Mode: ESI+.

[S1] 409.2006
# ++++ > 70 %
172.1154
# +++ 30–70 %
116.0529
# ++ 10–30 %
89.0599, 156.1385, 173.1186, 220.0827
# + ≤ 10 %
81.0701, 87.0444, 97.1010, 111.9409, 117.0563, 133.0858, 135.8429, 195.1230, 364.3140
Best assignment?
Likely formula C18H36N2O2S3 ([M+H]+, ion C18H37N2O2S3+). Confidence 0.84. RT 11.1 min.
Chance of each structure for C18H36N2O2S3 [M+H]+: CCCCN(CCCC)C(=S)OSOC(=S)N(CCCC)CCCC (in silico) 0.15 | CCCCN(CCCC)C(=S)S(=O)(=O)C(=S)N(CCCC)CCCC (in silico) 0.03 | something else 0.82
Peak assignments: 116.0529: C5H10NS+ | 156.1385: C9H18NO+ | 172.1154: C9H18NS+ | 220.0827: C9H18NOS2+

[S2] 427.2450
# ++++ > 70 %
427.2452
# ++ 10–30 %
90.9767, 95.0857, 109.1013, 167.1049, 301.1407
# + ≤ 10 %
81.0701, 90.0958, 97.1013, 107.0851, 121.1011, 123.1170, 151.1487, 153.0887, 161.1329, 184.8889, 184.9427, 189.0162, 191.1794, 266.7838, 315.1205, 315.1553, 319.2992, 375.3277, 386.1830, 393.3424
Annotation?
Tentative composition C24H36NaO5+. Confidence 0.51. RT 11.0 min.
Peak assignments: 81.0701: C6H9+ | 95.0857: C7H11+ | 97.1013: C7H13+ | 107.0851: C8H11+ | 109.1013: C8H13+ | 121.1011: C9H13+ | 123.1170: C9H15+ | 151.1487: C11H19+ | 153.0887: C7H14NaO2+ | 161.1329: C12H17+ | 167.1049: C8H16NaO2+ | 189.0162: C8H6NaO4+ | 191.1794: C14H23+ | 301.1407: C16H22NaO4+ | 315.1205: C16H20NaO5+ | 315.1553: C17H24NaO4+ | 427.2452: precursor

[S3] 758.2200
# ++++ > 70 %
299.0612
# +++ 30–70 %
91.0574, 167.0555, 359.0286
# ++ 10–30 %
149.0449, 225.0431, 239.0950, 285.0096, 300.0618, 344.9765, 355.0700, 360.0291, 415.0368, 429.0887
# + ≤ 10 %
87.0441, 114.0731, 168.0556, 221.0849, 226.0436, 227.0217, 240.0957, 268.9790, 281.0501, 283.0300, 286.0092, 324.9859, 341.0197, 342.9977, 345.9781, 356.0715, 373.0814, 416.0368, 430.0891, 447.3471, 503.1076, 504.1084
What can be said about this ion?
Reads as siloxane background ion. Confidence 0.95. RT 11.1 min.

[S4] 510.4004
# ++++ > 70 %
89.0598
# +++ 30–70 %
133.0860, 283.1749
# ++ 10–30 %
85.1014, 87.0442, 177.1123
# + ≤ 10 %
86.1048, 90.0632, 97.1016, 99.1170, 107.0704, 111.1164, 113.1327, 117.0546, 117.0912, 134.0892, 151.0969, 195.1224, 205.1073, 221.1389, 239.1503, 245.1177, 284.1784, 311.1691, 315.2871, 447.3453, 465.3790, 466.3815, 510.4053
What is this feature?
Likely formula C26H52O8 ([M+NH4]+, ion C26H56NO8+). Confidence 0.74. RT 11.1 min.
Peak assignments: 85.1014: C6H13+ | 87.0442: C4H7O2+ | 89.0598: C4H9O2+ | 133.0860: C6H13O3+ | 177.1123: C8H17O4+ | 195.1224: C8H19O5+ | 205.1073: C9H17O5+ | 283.1749: C12H27O7+ | 465.3790: C25H53O7+ (loss of CH3NO) | 510.4053: precursor

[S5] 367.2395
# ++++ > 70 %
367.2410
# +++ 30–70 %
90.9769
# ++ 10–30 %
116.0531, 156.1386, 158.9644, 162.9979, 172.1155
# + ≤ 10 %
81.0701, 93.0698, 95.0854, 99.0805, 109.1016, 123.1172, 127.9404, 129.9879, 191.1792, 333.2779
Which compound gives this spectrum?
No formula scored well. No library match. RT 11.0 min.

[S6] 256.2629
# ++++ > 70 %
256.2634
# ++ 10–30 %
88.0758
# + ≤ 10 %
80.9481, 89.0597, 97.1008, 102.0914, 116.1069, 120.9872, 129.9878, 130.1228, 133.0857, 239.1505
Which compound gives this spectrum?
Likely Palmitamide, CCCCCCCCCCCCCCCC(N)=O or a close isomer (C16H33NO, [M+H]+). Confidence 0.75. RT 11.2 min.
Chance of each structure for C16H33NO [M+H]+: Palmitamide, CCCCCCCCCCCCCCCC(N)=O 0.75 | something else 0.25
Peak assignments: 88.0758: C4H10NO+ | 97.1008: C7H13+ | 102.0914: C5H12NO+ | 116.1069: C6H14NO+ | 130.1228: C7H16NO+ | 256.2634: precursor

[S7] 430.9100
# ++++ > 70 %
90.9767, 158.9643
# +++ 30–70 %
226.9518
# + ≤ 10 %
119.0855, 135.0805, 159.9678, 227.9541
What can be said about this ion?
Reads as inorganic or metal-containing ion. Confidence 0.80. RT 11.1 min.

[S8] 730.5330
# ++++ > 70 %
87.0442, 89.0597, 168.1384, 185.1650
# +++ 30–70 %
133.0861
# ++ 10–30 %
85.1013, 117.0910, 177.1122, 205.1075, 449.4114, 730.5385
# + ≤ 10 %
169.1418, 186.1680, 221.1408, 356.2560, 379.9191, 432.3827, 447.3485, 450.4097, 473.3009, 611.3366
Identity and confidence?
Tentative composition C36H76NO13+. Confidence 0.70. RT 11.1 min.
Peak assignments: 85.1013: C6H13+ | 87.0442: C4H7O2+ | 89.0597: C4H9O2+ | 117.0910: C6H13O2+ | 133.0861: C6H13O3+ | 168.1384: C10H18NO+ | 177.1122: C8H17O4+ | 205.1075: C9H17O5+ | 730.5385: precursor

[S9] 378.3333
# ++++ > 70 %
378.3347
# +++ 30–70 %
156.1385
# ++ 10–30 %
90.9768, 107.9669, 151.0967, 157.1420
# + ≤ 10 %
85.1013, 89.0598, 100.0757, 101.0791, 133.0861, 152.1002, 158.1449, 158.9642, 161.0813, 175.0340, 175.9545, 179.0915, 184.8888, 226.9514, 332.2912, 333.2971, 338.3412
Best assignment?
Likely formula C22H45NO2 ([M+Na]+, ion C22H45NNaO2+). Another ion of the same compound would help confirm this. Confidence 0.84. RT 11.2 min.
Peak assignments: 85.1013: C6H13+ | 100.0757: C5H10NO+ | 156.1385: C9H18NO+ | 378.3347: precursor

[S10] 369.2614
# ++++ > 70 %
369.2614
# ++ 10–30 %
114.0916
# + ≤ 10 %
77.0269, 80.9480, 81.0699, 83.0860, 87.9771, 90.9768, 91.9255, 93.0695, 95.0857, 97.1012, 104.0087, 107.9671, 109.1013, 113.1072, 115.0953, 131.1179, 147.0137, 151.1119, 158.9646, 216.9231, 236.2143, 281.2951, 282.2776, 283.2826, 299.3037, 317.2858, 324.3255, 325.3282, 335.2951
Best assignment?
Ion formula C19H38NaO5+; adduct and structure open. Another ion of the same compound would help confirm this. RT 11.2 min.

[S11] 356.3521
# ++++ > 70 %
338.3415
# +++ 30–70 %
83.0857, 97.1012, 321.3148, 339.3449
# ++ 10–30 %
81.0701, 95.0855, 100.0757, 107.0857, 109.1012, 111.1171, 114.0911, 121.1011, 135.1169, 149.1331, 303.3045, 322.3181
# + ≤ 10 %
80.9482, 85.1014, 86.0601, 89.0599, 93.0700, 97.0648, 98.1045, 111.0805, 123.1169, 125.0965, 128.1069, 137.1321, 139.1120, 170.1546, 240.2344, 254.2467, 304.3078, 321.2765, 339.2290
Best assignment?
Likely formula C22H45NO2 ([M+H]+, ion C22H46NO2+). Confidence 0.88. RT 11.2 min.
Peak assignments: 81.0701: C6H9+ | 83.0857: C6H11+ | 85.1014: C6H13+ | 86.0601: C4H8NO+ | 95.0855: C7H11+ | 97.0648: C6H9O+ | 97.1012: C7H13+ | 100.0757: C5H10NO+ | 107.0857: C8H11+ | 109.1012: C8H13+ | 111.0805: C7H11O+ | 111.1171: C8H15+ | 114.0911: C6H12NO+ | 121.1011: C9H13+ | 123.1169: C9H15+ | 125.0965: C8H13O+ | 128.1069: C7H14NO+ | 135.1169: C10H15+ | 137.1321: C10H17+ | 149.1331: C11H17+ | 303.3045: C22H39+ (loss of 2 H2O + NH3) | 321.3148: C22H41O+ (loss of H2O + NH3) | 338.3415: C22H44NO+ (loss of H2O)

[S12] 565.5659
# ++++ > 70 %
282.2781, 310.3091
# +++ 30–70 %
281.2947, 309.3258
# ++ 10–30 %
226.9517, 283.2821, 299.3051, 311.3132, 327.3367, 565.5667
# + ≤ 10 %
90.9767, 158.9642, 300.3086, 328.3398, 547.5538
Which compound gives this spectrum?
Likely N-[2-(hexadecanoylamino)ethyl]octadecanamide, CCCCCCCCCCCCCCCCCC(=O)NCCNC(=O)CCCCCCCCCCCCCCC or a close isomer (C36H72N2O2, [M+H]+). Class: Fatty Acyls. Confidence 0.73. RT 11.1 min.
Chance of each structure for C36H72N2O2 [M+H]+: N-[2-(hexadecanoylamino)ethyl]octadecanamide, CCCCCCCCCCCCCCCCCC(=O)NCCNC(=O)CCCCCCCCCCCCCCC 0.73 | something else 0.27
Peak assignments: 281.2947: C18H37N2+ | 282.2781: C18H36NO+ | 299.3051: C18H39N2O+ | 309.3258: C20H41N2+ | 310.3091: C20H40NO+ | 327.3367: C20H43N2O+ | 565.5667: precursor

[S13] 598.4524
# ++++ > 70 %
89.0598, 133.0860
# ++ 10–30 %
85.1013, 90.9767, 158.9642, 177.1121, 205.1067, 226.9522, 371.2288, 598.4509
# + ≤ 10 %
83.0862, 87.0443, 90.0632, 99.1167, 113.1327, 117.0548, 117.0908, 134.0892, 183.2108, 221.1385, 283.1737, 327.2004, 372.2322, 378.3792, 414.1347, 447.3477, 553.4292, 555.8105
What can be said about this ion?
Likely formula C30H60O10 ([M+NH4]+, ion C30H64NO10+). Confidence 0.87. RT 11.1 min.
Peak assignments: 85.1013: C6H13+ | 87.0443: C4H7O2+ | 89.0598: C4H9O2+ | 117.0908: C6H13O2+ | 133.0860: C6H13O3+ | 177.1121: C8H17O4+ | 205.1067: C9H17O5+ | 371.2288: C16H35O9+ | 553.4292: C29H61O9+ (loss of CH3NO) | 598.4509: precursor

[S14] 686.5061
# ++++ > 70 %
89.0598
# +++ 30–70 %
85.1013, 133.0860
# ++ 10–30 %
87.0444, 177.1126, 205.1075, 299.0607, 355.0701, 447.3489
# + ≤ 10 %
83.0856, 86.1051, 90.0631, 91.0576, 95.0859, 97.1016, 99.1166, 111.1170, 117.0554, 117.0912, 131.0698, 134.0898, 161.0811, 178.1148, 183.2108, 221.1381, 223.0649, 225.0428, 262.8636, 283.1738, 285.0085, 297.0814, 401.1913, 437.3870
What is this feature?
Tentative composition C34H72NO12+. Confidence 0.58. RT 11.1 min.
Chance of each structure for C34H68O12 [M+NH4]+: CCCCCCCCCCCCCOCCOCCOCCOCCOCCOCCOCCOCCOCCOCCC(=O)O 0.30 | CCCCCCCCCCCCCOCCOCCOCCOCCOCCOCCOCCOCCOCCOCC(=O)OC 0.09 | CCCCCCCCCCCCCC(=O)OCCOCCOCCOCCOCCOCCOCCOCCOCCOCCO 0.06 | something else 0.55
Peak assignments: 85.1013: C6H13+ | 87.0444: C4H7O2+ | 89.0598: C4H9O2+ | 97.1016: C7H13+ | 99.1166: C7H15+ | 117.0912: C6H13O2+ | 131.0698: C6H11O3+ | 133.0860: C6H13O3+ | 177.1126: C8H17O4+ | 205.1075: C9H17O5+ | 299.0607: C9H15O11+

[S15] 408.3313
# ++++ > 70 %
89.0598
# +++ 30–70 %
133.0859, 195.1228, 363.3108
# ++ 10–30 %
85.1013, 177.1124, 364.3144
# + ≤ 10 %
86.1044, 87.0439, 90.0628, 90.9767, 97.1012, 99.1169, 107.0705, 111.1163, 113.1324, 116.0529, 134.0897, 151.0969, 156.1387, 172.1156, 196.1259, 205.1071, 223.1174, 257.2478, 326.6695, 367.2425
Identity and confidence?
Tentatively 2-[2-[2-(2-dodecoxyethoxy)ethoxy]ethoxy]ethyl formate, CCCCCCCCCCCCOCCOCCOCCOCCOC=O or a related isomer (C21H42O6, [M+NH4]+). Confidence 0.56. RT 11.1 min.
Chance of each structure for C21H42O6 [M+NH4]+: 2-[2-[2-(2-dodecoxyethoxy)ethoxy]ethoxy]ethyl formate, CCCCCCCCCCCCOCCOCCOCCOCCOC=O 0.56 | something else 0.44
Peak assignments: 85.1013: C6H13+ | 107.0705: C4H11O3+ | 151.0969: C6H15O4+ | 195.1228: C8H19O5+ | 363.3108: C20H43O5+ (loss of CH3NO)

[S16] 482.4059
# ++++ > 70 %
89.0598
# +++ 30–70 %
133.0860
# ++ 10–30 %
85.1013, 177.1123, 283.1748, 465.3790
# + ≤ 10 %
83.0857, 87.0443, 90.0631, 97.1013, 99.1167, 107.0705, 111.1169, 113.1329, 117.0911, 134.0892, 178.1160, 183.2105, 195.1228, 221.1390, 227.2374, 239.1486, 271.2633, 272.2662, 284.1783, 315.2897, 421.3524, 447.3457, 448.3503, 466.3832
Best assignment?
Likely formula C25H52O7 ([M+NH4]+, ion C25H56NO7+). Confidence 0.89. RT 11.1 min.
Chance of each structure for C25H52O7 [M+NH4]+: CCCCCCCCCCCCCOCCOCCOCCOCCOCCOCCO 0.28 | CCCCCCCCCCCC(C)OCCOCCOCCOCCOCCOCCO (in silico) 0.06 | something else 0.66
Peak assignments: 85.1013: C6H13+ | 283.1748: C12H27O7+ | 465.3790: C25H53O7+ (loss of NH3)

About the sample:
MS platform: Q Exactive
Run type: blank
Method: positive mode
Data set: Marine DOM Hawaii K-Bay Survey
